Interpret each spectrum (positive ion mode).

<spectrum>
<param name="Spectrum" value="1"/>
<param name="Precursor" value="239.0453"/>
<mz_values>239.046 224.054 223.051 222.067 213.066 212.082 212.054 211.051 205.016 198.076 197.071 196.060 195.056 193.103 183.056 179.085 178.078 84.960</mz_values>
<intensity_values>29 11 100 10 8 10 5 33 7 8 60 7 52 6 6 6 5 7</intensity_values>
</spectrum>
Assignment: Precursor loses CO to 211.051, CO2 to 195.056. Peaks explained: 211.051 C12H7N2O2+, 195.056 C12H7N2O+, 183.056 C11H7N2O+. Tentative composition C13H7N2O3+. tR 13.0 min.

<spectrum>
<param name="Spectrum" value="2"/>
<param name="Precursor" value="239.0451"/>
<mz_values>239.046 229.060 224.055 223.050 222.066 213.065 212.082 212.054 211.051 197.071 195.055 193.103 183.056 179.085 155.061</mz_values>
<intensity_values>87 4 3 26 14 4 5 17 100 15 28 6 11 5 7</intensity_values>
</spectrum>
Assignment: Precursor loses CO to 211.051, CO2 to 195.055. Fragments: 211.051 C12H7N2O2+, 195.055 C12H7N2O+. Tentative composition C13H7N2O3+. tR 13.0 min.

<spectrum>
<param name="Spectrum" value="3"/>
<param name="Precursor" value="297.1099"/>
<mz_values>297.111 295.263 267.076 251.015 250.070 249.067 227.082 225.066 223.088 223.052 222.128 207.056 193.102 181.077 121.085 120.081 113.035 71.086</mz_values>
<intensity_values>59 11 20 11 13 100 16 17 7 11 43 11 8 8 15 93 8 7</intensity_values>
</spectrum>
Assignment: Low-mass fragments fit 120.081 C8H10N+, 113.035 C4H5N2O2+, 71.086 C5H11+. Commonly read as 120.081 (phenylalanine immonium), though other structures fit. tR 12.9 min.

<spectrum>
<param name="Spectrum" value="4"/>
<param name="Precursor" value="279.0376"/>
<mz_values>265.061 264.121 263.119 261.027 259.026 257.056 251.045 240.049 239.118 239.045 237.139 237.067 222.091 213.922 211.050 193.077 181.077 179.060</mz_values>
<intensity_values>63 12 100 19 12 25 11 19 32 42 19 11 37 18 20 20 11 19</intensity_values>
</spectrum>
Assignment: Precursor loses H2O to 261.027, CO to 251.045. Composition C13H8N2NaO4+; not identified further. This ion alone may not settle the call. Some main peaks are unassigned, so the spectrum may be mixed. tR 13.1 min.

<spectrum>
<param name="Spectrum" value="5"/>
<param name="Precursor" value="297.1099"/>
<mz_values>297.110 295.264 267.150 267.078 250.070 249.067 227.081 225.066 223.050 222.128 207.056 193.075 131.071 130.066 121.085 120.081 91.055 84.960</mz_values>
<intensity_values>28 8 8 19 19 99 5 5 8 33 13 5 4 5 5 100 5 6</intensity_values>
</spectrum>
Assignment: Low-mass fragments fit 130.066 C9H8N+, 120.081 C8H10N+, 91.055 C7H7+. Commonly read as 120.081 (phenylalanine immonium), though other structures fit. tR 12.9 min.

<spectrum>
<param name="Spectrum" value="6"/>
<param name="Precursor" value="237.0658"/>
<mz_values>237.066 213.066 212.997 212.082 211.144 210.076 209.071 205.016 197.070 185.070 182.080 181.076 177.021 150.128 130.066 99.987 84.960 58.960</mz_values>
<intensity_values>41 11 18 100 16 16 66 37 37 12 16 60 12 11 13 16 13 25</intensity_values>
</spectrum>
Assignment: Precursor loses CO to 209.071. Tentative composition C14H9N2O2+. This scan alone may not settle the call. tR 12.5 min.

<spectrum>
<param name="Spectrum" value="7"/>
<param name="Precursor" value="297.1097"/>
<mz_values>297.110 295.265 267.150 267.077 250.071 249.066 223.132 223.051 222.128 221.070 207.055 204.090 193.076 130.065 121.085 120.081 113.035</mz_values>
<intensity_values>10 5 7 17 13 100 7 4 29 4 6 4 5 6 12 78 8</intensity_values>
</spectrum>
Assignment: Low-mass fragments fit 130.065 C9H8N+, 120.081 C8H10N+, 113.035 C4H5N2O2+. Commonly read as 120.081 (phenylalanine immonium), though other structures fit. tR 12.9 min.

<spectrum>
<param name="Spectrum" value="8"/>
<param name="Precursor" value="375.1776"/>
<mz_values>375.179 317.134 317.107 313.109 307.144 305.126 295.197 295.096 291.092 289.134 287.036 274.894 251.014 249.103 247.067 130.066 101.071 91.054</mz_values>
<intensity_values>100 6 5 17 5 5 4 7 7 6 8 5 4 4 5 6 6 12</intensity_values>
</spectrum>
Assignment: Low-mass fragments fit 130.066 C9H8N+, 101.071 C4H9N2O+, 91.054 C7H7+. Commonly read as 130.066 (indole methylene), 91.054 (benzyl or tropylium), though other structures fit. tR 13.0 min.

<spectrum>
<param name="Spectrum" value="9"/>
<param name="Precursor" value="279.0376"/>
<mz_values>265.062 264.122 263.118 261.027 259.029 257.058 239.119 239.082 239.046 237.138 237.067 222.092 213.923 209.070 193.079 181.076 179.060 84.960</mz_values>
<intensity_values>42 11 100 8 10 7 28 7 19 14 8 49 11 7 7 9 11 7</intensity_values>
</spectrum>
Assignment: Composition C13H8N2NaO4+; not identified further. This ion alone may not settle the call. Some main peaks are unassigned, so the spectrum may be mixed. tR 13.1 min.

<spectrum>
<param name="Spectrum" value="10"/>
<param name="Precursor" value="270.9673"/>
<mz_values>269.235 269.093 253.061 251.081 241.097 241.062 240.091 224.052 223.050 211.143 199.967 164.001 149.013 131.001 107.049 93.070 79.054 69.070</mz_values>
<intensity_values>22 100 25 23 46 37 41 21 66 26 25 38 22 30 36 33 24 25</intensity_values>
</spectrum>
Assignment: Low-mass fragments fit 69.070 C5H9+. tR 12.7 min.

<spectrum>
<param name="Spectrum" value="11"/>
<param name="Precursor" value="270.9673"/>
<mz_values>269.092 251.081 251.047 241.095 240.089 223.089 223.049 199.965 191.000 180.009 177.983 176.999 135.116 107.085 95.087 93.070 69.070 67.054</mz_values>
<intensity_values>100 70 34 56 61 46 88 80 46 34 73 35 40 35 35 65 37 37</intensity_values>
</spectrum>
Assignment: Low-mass fragments fit 69.070 C5H9+, 67.054 C5H7+. tR 12.7 min.

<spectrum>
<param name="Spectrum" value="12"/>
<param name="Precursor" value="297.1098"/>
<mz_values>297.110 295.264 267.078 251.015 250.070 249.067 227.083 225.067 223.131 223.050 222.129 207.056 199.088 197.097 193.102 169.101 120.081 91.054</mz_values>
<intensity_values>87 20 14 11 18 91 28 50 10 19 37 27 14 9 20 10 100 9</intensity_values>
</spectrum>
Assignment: Low-mass fragments fit 169.101 C13H13+, 120.081 C8H10N+, 91.054 C7H7+. Commonly read as 120.081 (phenylalanine immonium), though other structures fit. tR 12.9 min.

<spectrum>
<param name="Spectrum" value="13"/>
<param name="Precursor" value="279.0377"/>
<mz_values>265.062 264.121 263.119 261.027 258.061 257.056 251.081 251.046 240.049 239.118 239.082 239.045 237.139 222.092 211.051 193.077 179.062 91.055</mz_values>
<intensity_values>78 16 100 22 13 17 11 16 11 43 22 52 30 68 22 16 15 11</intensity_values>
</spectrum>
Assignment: Composition C13H8N2NaO4+; not identified further. This ion alone may not settle the call. Some main peaks are unassigned, so the spectrum may be mixed. tR 13.1 min.

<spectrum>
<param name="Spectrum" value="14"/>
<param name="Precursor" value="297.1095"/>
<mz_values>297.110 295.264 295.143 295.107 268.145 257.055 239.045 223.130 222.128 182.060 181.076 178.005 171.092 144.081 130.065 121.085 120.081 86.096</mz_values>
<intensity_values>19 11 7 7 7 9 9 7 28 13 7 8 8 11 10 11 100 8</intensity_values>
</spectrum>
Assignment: Low-mass fragments fit 171.092 C11H11N2+, 130.065 C9H8N+, 120.081 C8H10N+, 86.096 C5H12N+. Commonly read as 120.081 (phenylalanine immonium), though other structures fit. Candidate ion formulas, none certain: C14H13N6O2+ (score 0.32, explains 67%). tR 12.6 min.

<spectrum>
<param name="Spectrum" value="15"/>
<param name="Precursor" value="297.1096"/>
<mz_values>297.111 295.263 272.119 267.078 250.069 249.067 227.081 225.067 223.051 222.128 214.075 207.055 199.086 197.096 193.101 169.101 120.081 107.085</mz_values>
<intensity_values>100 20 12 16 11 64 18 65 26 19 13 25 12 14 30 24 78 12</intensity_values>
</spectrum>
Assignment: Low-mass fragments fit 169.101 C13H13+, 120.081 C8H10N+. Commonly read as 120.081 (phenylalanine immonium), though other structures fit. tR 13.0 min.

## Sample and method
Organism: Pseudomonas aurantiaca
Mass spectrometer: maXis
Preparation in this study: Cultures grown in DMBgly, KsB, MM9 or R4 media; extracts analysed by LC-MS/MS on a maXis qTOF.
Medium: KsB
Strain: PB-St2
Title: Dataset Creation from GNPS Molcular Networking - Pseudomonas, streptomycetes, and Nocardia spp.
Keywords: paired omics, Pseudomonas, Nocardia, Streptomycetes
